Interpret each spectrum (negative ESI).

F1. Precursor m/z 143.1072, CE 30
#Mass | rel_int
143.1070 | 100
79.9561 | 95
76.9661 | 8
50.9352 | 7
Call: Best ion formula, uncertain: C8H15O2-. The spectrum may be mixed. RT = 353 s

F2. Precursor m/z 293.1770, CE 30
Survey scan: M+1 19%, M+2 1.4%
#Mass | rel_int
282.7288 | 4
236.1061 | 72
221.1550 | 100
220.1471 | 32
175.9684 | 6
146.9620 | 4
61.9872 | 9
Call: Composition C17H25O4-; not identified further. A better scan would help confirm this. RT = 359 s

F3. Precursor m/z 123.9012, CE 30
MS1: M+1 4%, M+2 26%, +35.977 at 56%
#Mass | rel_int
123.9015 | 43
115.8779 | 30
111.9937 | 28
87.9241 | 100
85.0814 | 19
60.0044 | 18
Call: Reads as inorganic or metal-containing ion. A better scan would help confirm this. RT = 379 s

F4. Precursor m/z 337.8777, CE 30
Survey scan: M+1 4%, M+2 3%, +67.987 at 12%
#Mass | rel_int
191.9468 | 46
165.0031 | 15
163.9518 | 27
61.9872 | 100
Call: Reads as inorganic or metal-containing ion. RT = 388 s

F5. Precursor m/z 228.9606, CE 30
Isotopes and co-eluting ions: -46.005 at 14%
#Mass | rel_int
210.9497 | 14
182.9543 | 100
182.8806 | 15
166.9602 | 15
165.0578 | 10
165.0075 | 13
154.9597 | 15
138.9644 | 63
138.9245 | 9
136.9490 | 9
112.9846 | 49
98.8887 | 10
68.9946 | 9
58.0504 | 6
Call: Reads as inorganic or metal-containing ion. RT = 394 s

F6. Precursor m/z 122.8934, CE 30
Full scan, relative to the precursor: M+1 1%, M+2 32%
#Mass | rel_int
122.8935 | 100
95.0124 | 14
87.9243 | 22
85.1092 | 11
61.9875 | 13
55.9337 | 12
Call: Reads as inorganic or metal-containing ion. RT = 396 s

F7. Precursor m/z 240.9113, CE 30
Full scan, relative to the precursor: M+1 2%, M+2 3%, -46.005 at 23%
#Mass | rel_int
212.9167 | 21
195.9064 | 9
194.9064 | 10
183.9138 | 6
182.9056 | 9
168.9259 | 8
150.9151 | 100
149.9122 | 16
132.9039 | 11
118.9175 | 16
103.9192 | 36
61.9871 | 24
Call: Reads as inorganic or metal-containing ion. RT = 408 s

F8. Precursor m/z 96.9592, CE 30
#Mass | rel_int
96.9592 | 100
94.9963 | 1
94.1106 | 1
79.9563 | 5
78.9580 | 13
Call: Reads as inorganic or metal-containing ion. RT = 418 s

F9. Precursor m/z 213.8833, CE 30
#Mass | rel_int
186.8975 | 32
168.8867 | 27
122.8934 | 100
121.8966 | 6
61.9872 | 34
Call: Reads as inorganic or metal-containing ion. RT = 421 s

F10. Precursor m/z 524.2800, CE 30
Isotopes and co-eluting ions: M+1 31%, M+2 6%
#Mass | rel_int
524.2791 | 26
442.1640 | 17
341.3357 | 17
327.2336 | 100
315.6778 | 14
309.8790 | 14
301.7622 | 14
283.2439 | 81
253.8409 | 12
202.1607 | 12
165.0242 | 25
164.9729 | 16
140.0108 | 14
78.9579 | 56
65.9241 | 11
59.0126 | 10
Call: Composition C27H43NO7P-; not identified further. A better scan would help confirm this. RT = 430 s

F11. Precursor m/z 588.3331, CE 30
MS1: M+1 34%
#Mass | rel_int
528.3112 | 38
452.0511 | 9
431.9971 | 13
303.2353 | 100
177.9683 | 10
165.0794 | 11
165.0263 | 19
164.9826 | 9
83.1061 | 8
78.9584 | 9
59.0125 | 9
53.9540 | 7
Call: Composition C29H51NO9P-; not identified further. A better scan would help confirm this. RT = 433 s

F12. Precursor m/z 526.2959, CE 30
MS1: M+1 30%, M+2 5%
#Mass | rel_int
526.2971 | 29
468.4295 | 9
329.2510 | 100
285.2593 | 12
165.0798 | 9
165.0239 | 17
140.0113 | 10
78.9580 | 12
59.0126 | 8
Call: Composition C27H45NO7P-; not identified further. A better scan would help confirm this. RT = 446 s

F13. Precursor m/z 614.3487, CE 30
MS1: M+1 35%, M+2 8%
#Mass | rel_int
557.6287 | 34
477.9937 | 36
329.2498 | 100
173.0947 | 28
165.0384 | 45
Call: Composition C31H53NO9P-; not identified further. A better scan would help confirm this. RT = 451 s

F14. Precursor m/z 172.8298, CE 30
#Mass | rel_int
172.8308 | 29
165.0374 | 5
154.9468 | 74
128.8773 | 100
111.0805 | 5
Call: Reads as inorganic or metal-containing ion. The spectrum may be mixed. RT = 453 s

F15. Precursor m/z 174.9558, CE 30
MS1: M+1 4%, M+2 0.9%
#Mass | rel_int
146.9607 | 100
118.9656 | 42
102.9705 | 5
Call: Reads as inorganic or metal-containing ion. RT = 453 s

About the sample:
MS platform: Thermo Q Exactive Orbitrap
This injection: method: negative mode, reversed phase; run type: pooled QC; chromatography: Reversed phase; Acquity UPLC HSS T3 (150 x 2.1mm,1.8um); material: Cultured cells
Data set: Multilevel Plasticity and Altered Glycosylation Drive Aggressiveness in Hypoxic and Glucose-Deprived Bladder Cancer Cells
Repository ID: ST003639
